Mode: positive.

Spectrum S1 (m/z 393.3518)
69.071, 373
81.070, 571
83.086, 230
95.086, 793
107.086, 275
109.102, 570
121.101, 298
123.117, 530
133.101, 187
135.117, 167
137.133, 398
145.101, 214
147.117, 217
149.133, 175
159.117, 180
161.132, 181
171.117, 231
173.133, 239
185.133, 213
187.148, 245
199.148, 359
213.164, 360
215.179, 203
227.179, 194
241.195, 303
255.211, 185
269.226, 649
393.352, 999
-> Low-mass fragments fit 173.133 C13H17+, 171.117 C13H15+, 161.132 C12H17+, 159.117 C12H15+, 149.133 C11H17+, 145.101 C11H13+, 137.133 C10H17+, 109.102 C8H13+, 107.086 C8H11+, 95.086 C7H11+, 83.086 C6H11+, 81.070 C6H9+, 69.071 C5H9+. No formula scored well. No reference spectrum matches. RT = 408 s

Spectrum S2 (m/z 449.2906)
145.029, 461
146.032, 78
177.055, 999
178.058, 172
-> No formula scored well. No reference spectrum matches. RT = 407 s

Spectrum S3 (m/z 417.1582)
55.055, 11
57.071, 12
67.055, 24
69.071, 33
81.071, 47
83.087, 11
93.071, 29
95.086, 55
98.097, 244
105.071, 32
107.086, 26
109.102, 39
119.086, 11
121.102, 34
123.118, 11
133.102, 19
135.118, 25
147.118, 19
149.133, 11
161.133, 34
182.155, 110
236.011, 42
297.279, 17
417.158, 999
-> Low-mass fragments fit 161.133 C12H17+, 109.102 C8H13+, 107.086 C8H11+, 105.071 C8H9+, 98.097 C6H12N+, 95.086 C7H11+, 93.071 C7H9+, 67.055 C5H7+. No formula scored well. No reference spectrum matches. RT = 409 s

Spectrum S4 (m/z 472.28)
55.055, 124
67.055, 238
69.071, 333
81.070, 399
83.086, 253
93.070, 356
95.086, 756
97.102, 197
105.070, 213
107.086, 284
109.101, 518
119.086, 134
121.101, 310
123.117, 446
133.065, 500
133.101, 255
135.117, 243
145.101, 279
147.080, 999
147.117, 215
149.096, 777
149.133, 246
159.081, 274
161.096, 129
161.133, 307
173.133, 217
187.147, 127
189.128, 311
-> Low-mass fragments fit 173.133 C13H17+, 161.133 C12H17+, 149.133 C11H17+, 145.101 C11H13+, 119.086 C9H11+, 109.101 C8H13+, 107.086 C8H11+, 105.070 C8H9+, 97.102 C7H13+, 95.086 C7H11+, 93.070 C7H9+, 83.086 C6H11+, 81.070 C6H9+, 69.071 C5H9+, 67.055 C5H7+, 55.055 C4H7+. No formula scored well. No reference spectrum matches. RT = 408 s

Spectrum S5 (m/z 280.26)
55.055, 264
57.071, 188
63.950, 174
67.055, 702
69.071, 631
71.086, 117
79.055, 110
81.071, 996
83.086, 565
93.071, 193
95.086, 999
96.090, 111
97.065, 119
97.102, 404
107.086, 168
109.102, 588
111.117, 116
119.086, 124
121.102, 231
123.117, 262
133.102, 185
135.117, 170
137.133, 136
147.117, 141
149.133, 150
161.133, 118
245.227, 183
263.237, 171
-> Low-mass fragments fit 79.055 C6H7+, 71.086 C5H11+, 69.071 C5H9+, 67.055 C5H7+, 55.055 C4H7+. No formula scored well. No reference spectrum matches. RT = 409 s

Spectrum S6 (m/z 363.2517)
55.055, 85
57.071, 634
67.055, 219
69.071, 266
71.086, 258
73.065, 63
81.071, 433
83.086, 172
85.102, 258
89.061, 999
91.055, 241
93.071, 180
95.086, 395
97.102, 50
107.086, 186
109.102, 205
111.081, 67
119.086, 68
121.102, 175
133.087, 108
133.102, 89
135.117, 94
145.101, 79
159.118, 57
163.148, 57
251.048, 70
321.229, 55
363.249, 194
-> Low-mass fragments fit 163.148 C12H19+, 159.118 C12H15+, 145.101 C11H13+, 119.086 C9H11+, 111.081 C7H11O+, 109.102 C8H13+, 107.086 C8H11+, 97.102 C7H13+, 95.086 C7H11+, 93.071 C7H9+, 91.055 C7H7+, 89.061 C4H9O2+, 85.102 C6H13+, 83.086 C6H11+, 73.065 C4H9O+, 71.086 C5H11+, 69.071 C5H9+, 67.055 C5H7+. Possible markers: 91.055 (benzyl or tropylium), 89.061 (polyethylene glycol unit). No formula scored well. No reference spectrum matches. RT = 409 s

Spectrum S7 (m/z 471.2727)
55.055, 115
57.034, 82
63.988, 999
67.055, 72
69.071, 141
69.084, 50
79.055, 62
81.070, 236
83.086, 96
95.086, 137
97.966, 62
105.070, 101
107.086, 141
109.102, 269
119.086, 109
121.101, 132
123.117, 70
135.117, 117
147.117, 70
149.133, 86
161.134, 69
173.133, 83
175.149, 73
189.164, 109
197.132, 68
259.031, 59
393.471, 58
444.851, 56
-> Low-mass fragments fit 173.133 C13H17+, 161.134 C12H17+, 149.133 C11H17+, 119.086 C9H11+, 109.102 C8H13+, 107.086 C8H11+, 105.070 C8H9+, 95.086 C7H11+, 83.086 C6H11+, 81.070 C6H9+, 79.055 C6H7+, 57.034 C3H5O+, 55.055 C4H7+. No formula scored well. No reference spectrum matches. RT = 407 s

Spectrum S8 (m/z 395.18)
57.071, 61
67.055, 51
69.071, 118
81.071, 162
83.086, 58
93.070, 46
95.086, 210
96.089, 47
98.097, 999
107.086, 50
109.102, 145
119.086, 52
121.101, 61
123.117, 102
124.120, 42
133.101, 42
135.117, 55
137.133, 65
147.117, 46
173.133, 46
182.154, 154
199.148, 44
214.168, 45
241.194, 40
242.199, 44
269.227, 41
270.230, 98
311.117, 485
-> Low-mass fragments fit 137.133 C10H17+, 119.086 C9H11+, 109.102 C8H13+, 98.097 C6H12N+, 95.086 C7H11+, 83.086 C6H11+, 81.071 C6H9+, 69.071 C5H9+, 67.055 C5H7+, 57.071 C4H9+. No formula scored well. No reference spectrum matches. RT = 410 s

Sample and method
Organism: Euphorbiaceae
Mass spectrometer: Q-Exactive Plus
Preparation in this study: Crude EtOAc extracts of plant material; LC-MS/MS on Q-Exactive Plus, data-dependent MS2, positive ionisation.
Setting: New Caledonia
Method: Q-Exactive Plus, ddMS2, positive mode
Extract: ethyl acetate
Material: plant crude extract
Title: New Caledonian Euphorbiaceae part2
MassIVE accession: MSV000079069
